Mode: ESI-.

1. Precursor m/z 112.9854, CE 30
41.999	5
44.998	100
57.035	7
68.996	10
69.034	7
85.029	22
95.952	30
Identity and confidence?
C2F3O2-; most likely C2HF3O2 as [M-H]-. No structure assigned. Much of the strong signal is not assigned to this ion. Observed at 51 s.

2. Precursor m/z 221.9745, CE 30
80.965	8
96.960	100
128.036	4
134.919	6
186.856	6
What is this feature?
Likely inorganic or metal-containing ion. Estimated probability 0.80. Observed at 55 s.

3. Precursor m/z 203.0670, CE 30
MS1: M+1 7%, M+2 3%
74.025	41	C2H4NO2-
79.957	5
87.056	45	C3H7N2O-
98.025	5	C4H4NO2-
129.067	24	C5H9N2O2- (C2H2O3 lost)
141.067	6	C6H9N2O2- (CH2O3 lost)
146.046	5	C5H8NO4- (C2H3NO lost)
156.999	4
166.833	6
173.056	100	C6H9N2O4- (CH2O lost)
173.092	14
185.057	5	C7H9N2O4- (H2O lost)
203.067	4	precursor
Annotation?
Tentatively 2-[[(2S)-2-acetamido-3-hydroxypropanoyl]amino]acetic acid, CC(=O)NC(CO)C(=O)NCC(=O)O or a related isomer (C7H12N2O5, [M-H]-). Likely class: Carboxylic acids and derivatives. Estimated probability 0.53. Observed at 54 s.
Ranked candidates for C7H12N2O5 [M-H]-: 2-[[(2S)-2-acetamido-3-hydroxypropanoyl]amino]acetic acid, CC(=O)NC(CO)C(=O)NCC(=O)O 53%; 2-[(2-acetamidoacetyl)amino]-3-hydroxypropanoic acid, CC(=O)NCC(=O)NC(CO)C(=O)O 4%; not listed 43%

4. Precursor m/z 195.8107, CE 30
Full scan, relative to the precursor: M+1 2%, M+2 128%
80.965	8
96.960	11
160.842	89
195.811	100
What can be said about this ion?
Likely inorganic or metal-containing ion. A better scan would help confirm this. Estimated probability 0.69. Observed at 55 s.

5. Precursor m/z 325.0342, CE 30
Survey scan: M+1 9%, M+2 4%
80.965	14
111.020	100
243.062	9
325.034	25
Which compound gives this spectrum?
Ranked ion formulas (unconfirmed): C9H13N2O9S-, score 0.88. The first would be C9H14N2O9S as [M-H]-. Under C9H13N2O9S-: assigned ions: 243.062 C9H11N2O6-, 111.020 C4H3N2O2-, 80.965 HO3S-. Observed at 56 s.

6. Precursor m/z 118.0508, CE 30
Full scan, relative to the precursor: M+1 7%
59.014	17	C2H3O2- (C2H5NO lost)
74.025	100	C2H4NO2- (C2H4O lost)
118.051	52	precursor
Best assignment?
[M-H]- of C4H9NO3; best candidate, uncertain: threonine, CC(O)C(N)C(=O)O. Likely class: Carboxylic acids and derivatives. Estimated probability 0.70. Observed at 53 s.
Ranked candidates for C4H9NO3 [M-H]-: threonine, CC(O)C(N)C(=O)O 70%; not listed 30%

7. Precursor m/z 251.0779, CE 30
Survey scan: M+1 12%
80.965	8
135.031	69	C5H3N4O-
161.047	6	C7H5N4O- (C3H6O3 lost)
169.050	7	C8H9O4- (C2H2N4 lost)
189.023	4
251.078	100	precursor
Which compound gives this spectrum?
[M-H]- of C10H12N4O4; best candidate, uncertain: Deoxyinosine, O=c1[nH]cnc2c1ncn2C1CC(O)C(CO)O1. Likely class: Purine nucleosides. Estimated probability 0.60. Observed at 59 s.
Ranked candidates for C10H12N4O4 [M-H]-: Deoxyinosine, O=c1[nH]cnc2c1ncn2C1CC(O)C(CO)O1 60%; 1-[4-hydroxy-5-(hydroxymethyl)oxolan-2-yl]-7H-purin-6-one, O=c1c2[nH]cnc2ncn1C1CC(O)C(CO)O1 3%; not listed 37%

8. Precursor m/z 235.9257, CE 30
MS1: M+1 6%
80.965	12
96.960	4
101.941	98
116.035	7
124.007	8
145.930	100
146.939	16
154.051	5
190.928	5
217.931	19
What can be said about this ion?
Likely inorganic or metal-containing ion. Estimated probability 0.80. Observed at 52 s.

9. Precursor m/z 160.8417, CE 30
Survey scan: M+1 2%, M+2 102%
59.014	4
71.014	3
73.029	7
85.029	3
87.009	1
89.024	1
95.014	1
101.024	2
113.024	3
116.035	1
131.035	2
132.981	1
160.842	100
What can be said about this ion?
No annotation. Observed at 52 s.

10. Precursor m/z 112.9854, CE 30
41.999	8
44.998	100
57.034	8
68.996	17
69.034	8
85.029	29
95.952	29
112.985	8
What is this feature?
C2F3O2-; most likely C2HF3O2 as [M-H]-. No structure assigned. The spectrum may be mixed. Observed at 55 s.

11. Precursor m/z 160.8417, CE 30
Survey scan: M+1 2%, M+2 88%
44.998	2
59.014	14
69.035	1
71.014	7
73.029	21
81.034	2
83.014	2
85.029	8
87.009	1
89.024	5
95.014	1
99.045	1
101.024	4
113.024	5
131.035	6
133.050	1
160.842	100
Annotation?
Unassigned. Observed at 56 s.

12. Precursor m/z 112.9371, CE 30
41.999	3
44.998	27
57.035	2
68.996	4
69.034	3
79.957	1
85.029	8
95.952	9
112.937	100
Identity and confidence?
No confident match or formula. Observed at 56 s.

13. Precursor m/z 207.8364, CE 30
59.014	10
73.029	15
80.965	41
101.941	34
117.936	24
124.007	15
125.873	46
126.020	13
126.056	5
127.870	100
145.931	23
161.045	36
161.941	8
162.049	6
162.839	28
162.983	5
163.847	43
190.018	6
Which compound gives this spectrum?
Likely inorganic or metal-containing ion. Estimated probability 0.80. The spectrum may be mixed. Observed at 54 s.

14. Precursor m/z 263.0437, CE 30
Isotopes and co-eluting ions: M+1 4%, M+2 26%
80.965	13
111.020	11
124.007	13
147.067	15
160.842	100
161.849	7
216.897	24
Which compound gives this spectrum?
Composition C9H12ClN2O5-; not identified further. A better scan would help confirm this. Much of the strong signal is not assigned to this ion. Observed at 53 s.

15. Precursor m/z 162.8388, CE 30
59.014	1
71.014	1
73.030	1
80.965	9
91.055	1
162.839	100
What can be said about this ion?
No annotation. Observed at 55 s.

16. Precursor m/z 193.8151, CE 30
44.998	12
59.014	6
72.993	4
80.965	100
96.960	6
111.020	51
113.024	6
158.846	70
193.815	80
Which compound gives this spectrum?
No annotation. The spectrum may be mixed. Observed at 52 s.

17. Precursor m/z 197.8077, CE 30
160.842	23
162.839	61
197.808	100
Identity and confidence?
Likely inorganic or metal-containing ion. Estimated probability 0.80. Observed at 55 s.

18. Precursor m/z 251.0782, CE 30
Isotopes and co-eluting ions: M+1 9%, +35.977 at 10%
80.965	5
96.960	4
124.007	10
127.870	4
135.031	62	C5H3N4O-
161.047	6	C7H5N4O- (C3H6O3 lost)
205.968	10
213.905	3
215.903	3
251.078	100	precursor
What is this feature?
Tentatively Deoxyinosine, O=c1[nH]cnc2c1ncn2C1CC(O)C(CO)O1 or a related isomer (C10H12N4O4, [M-H]-). Likely class: Purine nucleosides. Estimated probability 0.52. Observed at 52 s.
Ranked candidates for C10H12N4O4 [M-H]-: Deoxyinosine, O=c1[nH]cnc2c1ncn2C1CC(O)C(CO)O1 47%; 1-[4-hydroxy-5-(hydroxymethyl)oxolan-2-yl]-7H-purin-6-one, O=c1c2[nH]cnc2ncn1C1CC(O)C(CO)O1 3%; not listed 50%

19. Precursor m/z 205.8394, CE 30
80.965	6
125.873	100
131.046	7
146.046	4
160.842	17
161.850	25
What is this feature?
Likely inorganic or metal-containing ion. Estimated probability 0.80. Observed at 54 s.

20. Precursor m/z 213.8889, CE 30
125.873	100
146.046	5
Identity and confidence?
Likely inorganic or metal-containing ion. Estimated probability 0.80. Observed at 51 s.

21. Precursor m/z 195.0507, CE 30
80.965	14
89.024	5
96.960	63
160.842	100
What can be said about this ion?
Best ion formula, uncertain: C6H11O7-. Much of the strong signal is not assigned to this ion. The spectrum may be mixed. Observed at 55 s.

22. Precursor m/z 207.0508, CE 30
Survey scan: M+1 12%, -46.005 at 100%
59.014	17	C2H3O2-
62.991	6
71.014	8	C3H3O2-
72.993	7	C2HO3-
73.029	27	C3H5O2-
75.009	6	C2H3O3-
79.957	8
80.965	100
82.961	8
85.029	7	C4H5O2-
89.025	6	C3H5O3-
99.045	12	C5H7O2-
113.024	12	C5H5O3- (C2H6O4 lost)
125.024	16	C6H5O3- (CH6O4 lost)
127.015	9
131.034	7	C5H7O4- (C2H4O3 lost)
161.045	58	C6H9O5- (CH2O2 lost)
207.052	16	precursor
Annotation?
Composition C7H11O7-; not identified further. Estimated probability 0.99. Observed at 57 s.

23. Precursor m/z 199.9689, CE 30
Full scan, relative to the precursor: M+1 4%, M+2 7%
66.035	7
74.007	45	C2H4NS-
80.965	97	HO3S-
82.030	18
82.961	4
110.025	71
112.937	13	HO3S2- (C3H5NO2 lost)
120.012	30	C3H6NO2S- (SO3 lost)
122.025	6
128.035	8
136.007	100	C3H6NO3S- (O2S lost)
140.035	7
162.839	6
164.836	4
199.968	66	precursor
Annotation?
Likely Cysteine-S-sulfate, NC(CSS(=O)(=O)O)C(=O)O (C3H7NO5S2, [M-H]-). Likely class: Carboxylic acids and derivatives. Estimated probability 0.89. Observed at 59 s.
Ranked candidates for C3H7NO5S2 [M-H]-: Cysteine-S-sulfate, NC(CSS(=O)(=O)O)C(=O)O 89%; not listed 11%

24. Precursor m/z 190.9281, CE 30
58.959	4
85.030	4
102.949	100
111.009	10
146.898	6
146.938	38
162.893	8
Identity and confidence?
Likely inorganic or metal-containing ion. Estimated probability 0.80. Observed at 55 s.

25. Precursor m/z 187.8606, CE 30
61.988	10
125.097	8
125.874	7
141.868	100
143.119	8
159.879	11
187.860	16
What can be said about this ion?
Likely inorganic or metal-containing ion. Estimated probability 0.80. Observed at 52 s.

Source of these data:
Organism: Mus musculus
Instrument: Thermo Orbitrap Exploris 120
Study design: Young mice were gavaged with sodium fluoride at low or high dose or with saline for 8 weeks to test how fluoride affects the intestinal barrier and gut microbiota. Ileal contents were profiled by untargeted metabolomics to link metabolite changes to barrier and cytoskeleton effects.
Sample metadata: extract: 80% methanol-water; material: ileal contents; dose: 0 mg/kg; time: 8 weeks; treatment: saline control (gavage); strain: C57BL/6J
Dataset: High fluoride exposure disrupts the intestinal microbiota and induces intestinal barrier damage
